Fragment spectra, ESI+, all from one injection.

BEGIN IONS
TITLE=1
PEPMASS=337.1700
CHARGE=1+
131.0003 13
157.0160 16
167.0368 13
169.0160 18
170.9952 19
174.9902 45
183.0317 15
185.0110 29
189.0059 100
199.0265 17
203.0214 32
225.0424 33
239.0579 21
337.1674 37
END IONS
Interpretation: Likely nickel adduct ion: NiC15H35O2S+. (p = 0.66). Retention time: 7.9 min.

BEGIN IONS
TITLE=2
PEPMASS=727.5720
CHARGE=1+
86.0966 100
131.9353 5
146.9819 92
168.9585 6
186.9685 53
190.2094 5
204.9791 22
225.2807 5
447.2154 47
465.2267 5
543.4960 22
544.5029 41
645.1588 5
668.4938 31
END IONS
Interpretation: Likely formula C39H81N2O6P ([M+Na]+, ion C39H81N2NaO6P+). A better scan would help confirm this. (p = 0.85). Retention time: 7.9 min.
Peak formulas, by exact mass: 86.0966 = C5H12N+ | 146.9819 = C2H5NaO4P+

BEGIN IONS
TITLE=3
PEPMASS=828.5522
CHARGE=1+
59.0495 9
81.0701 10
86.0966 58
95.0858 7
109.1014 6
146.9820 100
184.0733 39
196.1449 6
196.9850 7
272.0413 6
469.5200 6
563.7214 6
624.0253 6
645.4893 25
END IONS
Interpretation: Probably PC 38:6, C46H80NO8P, as [M+Na]+. (p = 0.87). Retention time: 7.9 min.
Peak formulas, by exact mass: 59.0495 = C3H7O+ | 81.0701 = C6H9+ | 86.0966 = C5H12N+ | 95.0858 = C7H11+ | 109.1014 = C8H13+ | 146.9820 = C2H5NaO4P+ | 645.4893 = C43H65O4+

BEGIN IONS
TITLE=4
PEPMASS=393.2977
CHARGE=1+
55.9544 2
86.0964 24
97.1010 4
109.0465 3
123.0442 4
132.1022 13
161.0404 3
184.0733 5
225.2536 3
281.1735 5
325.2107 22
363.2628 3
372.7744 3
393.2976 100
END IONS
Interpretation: By mass alone: 132.1022 C6H14NO2+, 123.0442 C7H7O2+, 97.1010 C7H13+, 86.0964 C5H12N+. Retention time: 7.9 min.

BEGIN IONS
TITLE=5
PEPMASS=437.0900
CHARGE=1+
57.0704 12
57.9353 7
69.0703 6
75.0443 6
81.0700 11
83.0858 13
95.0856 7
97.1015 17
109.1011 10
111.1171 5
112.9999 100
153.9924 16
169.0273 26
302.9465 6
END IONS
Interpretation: By mass alone: 111.1171 C8H15+, 109.1011 C8H13+, 97.1015 C7H13+, 95.0856 C7H11+, 83.0858 C6H11+, 81.0700 C6H9+, 75.0443 C3H7O2+, 69.0703 C5H9+, 57.0704 C4H9+. Retention time: 7.9 min.

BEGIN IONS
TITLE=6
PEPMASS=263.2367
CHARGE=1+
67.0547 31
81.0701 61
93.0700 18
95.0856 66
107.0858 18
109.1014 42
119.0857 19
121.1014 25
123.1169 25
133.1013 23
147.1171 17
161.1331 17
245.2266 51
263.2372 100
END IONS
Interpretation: Ion formula C18H31O+; adduct and structure open. (p = 1.00). Retention time: 7.9 min.
Peak formulas, by exact mass: 67.0547 = C5H7+ | 81.0701 = C6H9+ | 93.0700 = C7H9+ | 95.0856 = C7H11+ | 107.0858 = C8H11+ | 109.1014 = C8H13+ | 119.0857 = C9H11+ | 121.1014 = C9H13+ | 123.1169 = C9H15+ | 133.1013 = C10H13+ | 147.1171 = C11H15+ | 161.1331 = C12H17+ | 245.2266 = C18H29+ | 263.2372 = C18H31O+ precursor

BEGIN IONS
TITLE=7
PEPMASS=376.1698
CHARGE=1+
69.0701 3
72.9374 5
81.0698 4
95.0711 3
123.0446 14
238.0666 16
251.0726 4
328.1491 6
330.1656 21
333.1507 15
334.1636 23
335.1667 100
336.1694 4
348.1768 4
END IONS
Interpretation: Mass differences fit CH2O2 to 330.1656. By mass alone: 123.0446 C7H7O2+. Ranked ion formulas (unconfirmed): C19H26N3O3S+ (59% of fragment height). Retention time: 7.9 min.

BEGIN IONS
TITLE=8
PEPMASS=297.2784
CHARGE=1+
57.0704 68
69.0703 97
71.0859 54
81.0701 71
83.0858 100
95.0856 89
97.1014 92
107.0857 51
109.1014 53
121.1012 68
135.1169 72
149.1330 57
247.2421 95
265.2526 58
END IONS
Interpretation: Tentatively the lipid FA 18:1 methyl ester (C19H36O2, [M+H]+). (p = 0.65). Retention time: 8.0 min.
Peak formulas, by exact mass: 57.0704 = C4H9+ | 69.0703 = C5H9+ | 71.0859 = C5H11+ | 81.0701 = C6H9+ | 83.0858 = C6H11+ | 95.0856 = C7H11+ | 97.1014 = C7H13+ | 107.0857 = C8H11+ | 109.1014 = C8H13+ | 121.1012 = C9H13+ | 135.1169 = C10H15+ | 149.1330 = C11H17+ | 247.2421 = C18H31+ | 265.2526 = C18H33O+

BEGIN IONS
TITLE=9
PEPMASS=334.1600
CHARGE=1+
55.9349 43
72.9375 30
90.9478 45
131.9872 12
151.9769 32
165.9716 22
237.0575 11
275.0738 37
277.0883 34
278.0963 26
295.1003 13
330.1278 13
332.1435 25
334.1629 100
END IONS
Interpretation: Likely iron adduct ion: FeC15H33NOCl+. (p = 0.90). Retention time: 8.0 min.

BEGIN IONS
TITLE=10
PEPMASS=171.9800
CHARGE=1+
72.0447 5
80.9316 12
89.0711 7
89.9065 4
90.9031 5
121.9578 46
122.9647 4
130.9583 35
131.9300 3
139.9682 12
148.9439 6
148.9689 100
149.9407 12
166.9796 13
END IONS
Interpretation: Reads as inorganic or metal-containing ion. (p = 0.80). Retention time: 8.0 min.

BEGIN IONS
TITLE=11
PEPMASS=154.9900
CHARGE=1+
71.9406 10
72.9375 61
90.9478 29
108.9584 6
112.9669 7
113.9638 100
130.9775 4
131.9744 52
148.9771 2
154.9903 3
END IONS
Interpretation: Reads as inorganic or metal-containing ion. (p = 0.80). Retention time: 8.0 min.

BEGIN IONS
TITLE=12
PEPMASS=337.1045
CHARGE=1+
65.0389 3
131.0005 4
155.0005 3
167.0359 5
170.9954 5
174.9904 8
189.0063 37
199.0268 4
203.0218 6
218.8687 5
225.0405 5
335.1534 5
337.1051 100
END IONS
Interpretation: Reads as metal adduct ion. (p = 0.58). Retention time: 8.1 min.

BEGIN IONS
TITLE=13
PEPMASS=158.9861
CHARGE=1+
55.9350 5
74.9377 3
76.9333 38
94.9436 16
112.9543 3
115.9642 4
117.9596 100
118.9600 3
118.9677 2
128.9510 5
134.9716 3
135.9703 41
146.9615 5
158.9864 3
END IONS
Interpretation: Reads as inorganic or metal-containing ion. (p = 0.80). Retention time: 8.1 min.

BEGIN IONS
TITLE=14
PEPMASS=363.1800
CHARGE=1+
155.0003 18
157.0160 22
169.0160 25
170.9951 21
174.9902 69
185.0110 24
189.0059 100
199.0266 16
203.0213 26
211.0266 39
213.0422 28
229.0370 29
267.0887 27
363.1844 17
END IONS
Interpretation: Reads as metal adduct ion. (p = 0.86). Retention time: 8.1 min.

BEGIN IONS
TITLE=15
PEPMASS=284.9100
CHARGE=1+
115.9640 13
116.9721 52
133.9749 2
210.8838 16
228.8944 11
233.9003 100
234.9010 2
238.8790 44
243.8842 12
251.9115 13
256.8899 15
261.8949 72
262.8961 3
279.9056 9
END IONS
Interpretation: Reads as inorganic or metal-containing ion. (p = 0.80). Retention time: 8.2 min.

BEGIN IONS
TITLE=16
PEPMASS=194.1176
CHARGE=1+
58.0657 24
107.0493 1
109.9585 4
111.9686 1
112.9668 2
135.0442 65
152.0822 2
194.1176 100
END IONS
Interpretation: [M]+ of C11H16NO2; best candidate, uncertain: (4-carboxyphenyl)methyl-trimethylazanium, C[N+](C)(C)Cc1ccc(C(=O)O)cc1. (p = 0.57). Retention time: 8.2 min.
Peak formulas, by exact mass: 58.0657 = C3H8N+ | 135.0442 = C8H7O2+ | 194.1176 = C11H16NO2+ precursor
Possible structures for C11H16NO2 [M]+ (probability): (4-carboxyphenyl)methyl-trimethylazanium, C[N+](C)(C)Cc1ccc(C(=O)O)cc1, p=0.57 | (3-carboxyphenyl)methyl-trimethylazanium, C[N+](C)(C)Cc1cccc(C(=O)O)c1, p=0.06 | something else, p=0.37

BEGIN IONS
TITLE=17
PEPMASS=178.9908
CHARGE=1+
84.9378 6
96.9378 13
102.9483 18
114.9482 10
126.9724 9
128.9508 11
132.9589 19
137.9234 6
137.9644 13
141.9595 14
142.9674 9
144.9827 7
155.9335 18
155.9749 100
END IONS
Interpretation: Reads as inorganic or metal-containing ion. (p = 0.80). Retention time: 8.2 min.

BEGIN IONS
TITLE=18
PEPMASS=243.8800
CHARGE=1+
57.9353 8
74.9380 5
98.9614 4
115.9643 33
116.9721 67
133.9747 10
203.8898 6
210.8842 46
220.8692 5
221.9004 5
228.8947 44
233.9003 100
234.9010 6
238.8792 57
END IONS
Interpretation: Reads as inorganic or metal-containing ion. (p = 0.80). Retention time: 8.2 min.

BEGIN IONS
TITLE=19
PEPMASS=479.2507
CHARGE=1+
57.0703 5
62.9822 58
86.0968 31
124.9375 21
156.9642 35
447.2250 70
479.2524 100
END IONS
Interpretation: Mass differences fit CH4O to 447.2250. By mass alone: 86.0968 C5H12N+, 57.0703 C4H9+. Retention time: 8.2 min.

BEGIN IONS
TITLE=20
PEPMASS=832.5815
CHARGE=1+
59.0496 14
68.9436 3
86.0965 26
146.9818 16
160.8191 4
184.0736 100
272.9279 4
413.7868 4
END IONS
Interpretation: Best ion formula, uncertain: C46H84NNaO8P+. Likely class: Glycerophospholipids. (p = 0.81). Retention time: 8.2 min.
Peak formulas, by exact mass: 59.0496 = C3H7O+ | 86.0965 = C5H12N+ | 146.9818 = C2H5NaO4P+

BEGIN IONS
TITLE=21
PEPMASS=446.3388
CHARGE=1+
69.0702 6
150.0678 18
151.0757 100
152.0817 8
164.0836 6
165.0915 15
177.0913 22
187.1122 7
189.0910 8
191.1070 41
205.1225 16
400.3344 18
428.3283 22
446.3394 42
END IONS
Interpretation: Mass differences fit H2O to 428.3283, CH2O2 to 400.3344. Ranked ion formulas (unconfirmed): C26H44N3O3+ (95% of fragment height). Top candidate: [M+H]+ of C26H43N3O3. Under C26H44N3O3+: fragment formulas: 428.3283 C26H42N3O2+, 400.3344 C25H42N3O+, 205.1225 C13H17O2+, 191.1070 C12H15O2+, 189.0910 C12H13O2+, 187.1122 C13H15O+, 177.0913 C11H13O2+, 165.0915 C10H13O2+, 151.0757 C9H11O2+, 69.0702 C5H9+. Retention time: 8.3 min.

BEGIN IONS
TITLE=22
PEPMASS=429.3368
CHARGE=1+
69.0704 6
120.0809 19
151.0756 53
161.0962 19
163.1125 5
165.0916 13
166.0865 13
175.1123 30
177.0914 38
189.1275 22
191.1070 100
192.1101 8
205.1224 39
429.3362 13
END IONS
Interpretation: Ranked ion formulas (unconfirmed): C28H45O3+ (86% of fragment height). Under C28H45O3+: assigned ions: 205.1224 C13H17O2+, 191.1070 C12H15O2+, 189.1275 C13H17O+, 177.0914 C11H13O2+, 175.1123 C12H15O+, 165.0916 C10H13O2+, 163.1125 C11H15O+, 161.0962 C11H13O+, 151.0756 C9H11O2+, 69.0704 C5H9+. Retention time: 8.3 min.

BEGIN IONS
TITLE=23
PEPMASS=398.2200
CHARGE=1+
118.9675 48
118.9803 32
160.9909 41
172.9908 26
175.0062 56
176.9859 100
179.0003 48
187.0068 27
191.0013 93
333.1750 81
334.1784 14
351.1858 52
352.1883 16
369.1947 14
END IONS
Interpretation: No confident match or formula. Retention time: 8.3 min.

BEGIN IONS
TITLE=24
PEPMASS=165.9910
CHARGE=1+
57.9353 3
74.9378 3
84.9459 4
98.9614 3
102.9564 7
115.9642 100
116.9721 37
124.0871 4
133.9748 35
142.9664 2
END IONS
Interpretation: Reads as inorganic or metal-containing ion. (p = 0.80). Retention time: 8.3 min.

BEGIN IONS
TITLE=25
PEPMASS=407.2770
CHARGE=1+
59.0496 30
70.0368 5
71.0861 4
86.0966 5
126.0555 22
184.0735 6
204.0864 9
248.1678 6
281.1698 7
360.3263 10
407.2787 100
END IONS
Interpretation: By mass alone: 126.0555 C6H8NO2+, 86.0966 C5H12N+, 71.0861 C5H11+, 59.0496 C3H7O+. Retention time: 8.3 min.

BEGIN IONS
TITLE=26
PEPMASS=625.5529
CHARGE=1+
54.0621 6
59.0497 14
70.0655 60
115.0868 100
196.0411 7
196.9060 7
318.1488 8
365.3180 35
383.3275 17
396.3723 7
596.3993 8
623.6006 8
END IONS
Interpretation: Likely formula C37H72N2O5 ([M+H]+, ion C37H73N2O5+). Likely class: Carboxylic acids and derivatives. (p = 0.96). Retention time: 8.3 min.
Peak formulas, by exact mass: 59.0497 = C3H7O+ | 70.0655 = C4H8N+ | 115.0868 = C5H11N2O+ | 365.3180 = C22H41N2O2+ | 383.3275 = C22H43N2O3+
Possible structures for C37H72N2O5 [M+H]+ (probability): Ornithine-containing lipid, CC(C)CCCCCCCCCCCC(=O)OC(CCCCCCCCCCCC(C)C)CC(=O)NC(CCCN)C(=O)O, p=0.19 | CCCCCCCCCCCCCCC(CC(=O)NC(CCCN)C(=O)O)OC(=O)CCCCCCCCCCCC(C)C (in silico), p=0.05 | something else, p=0.76

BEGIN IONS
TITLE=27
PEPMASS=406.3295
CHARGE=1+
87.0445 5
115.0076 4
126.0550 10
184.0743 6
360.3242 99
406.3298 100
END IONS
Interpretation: Likely formula C23H45NO3 ([M+Na]+, ion C23H45NNaO3+). (p = 0.74). Retention time: 8.3 min.
Peak formulas, by exact mass: 87.0445 = C4H7O2+ | 126.0550 = C6H8NO2+ | 360.3242 = C22H43NNaO+ | 406.3298 = C23H45NNaO3+ precursor
Possible structures for C23H45NO3 [M+Na]+ (probability): Serinolamide A, CCCCCCCCCCCCCC=CCCC(=O)N(C)C(CO)COC, p=0.26 | 11-(dodecanoylamino)undecanoic acid, CCCCCCCCCCCC(=O)NCCCCCCCCCCC(=O)O, p=0.05 | something else, p=0.69

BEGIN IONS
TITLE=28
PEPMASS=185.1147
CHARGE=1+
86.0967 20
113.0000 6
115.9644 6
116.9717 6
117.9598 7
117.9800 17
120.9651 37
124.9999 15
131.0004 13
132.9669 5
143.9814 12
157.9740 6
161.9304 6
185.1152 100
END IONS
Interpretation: Reads as inorganic or metal-containing ion. (p = 0.80). Retention time: 8.4 min.

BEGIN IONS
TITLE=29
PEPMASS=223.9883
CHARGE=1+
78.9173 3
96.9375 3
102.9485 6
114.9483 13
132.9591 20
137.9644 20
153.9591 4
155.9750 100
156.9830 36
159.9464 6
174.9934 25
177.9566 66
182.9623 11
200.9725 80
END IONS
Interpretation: Reads as inorganic or metal-containing ion. (p = 0.80). Retention time: 8.4 min.

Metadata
Source: Mus musculus
Acquired on: Q Exactive
Study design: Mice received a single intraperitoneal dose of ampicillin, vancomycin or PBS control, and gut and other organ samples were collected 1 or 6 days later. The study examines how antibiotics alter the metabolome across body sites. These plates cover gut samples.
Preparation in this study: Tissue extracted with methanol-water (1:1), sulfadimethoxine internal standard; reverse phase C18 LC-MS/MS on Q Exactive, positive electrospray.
Material: colon
Extract: methanol-water (1:1)
Method: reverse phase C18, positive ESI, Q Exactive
Title: ABX 3D Mouse Plates 1-16
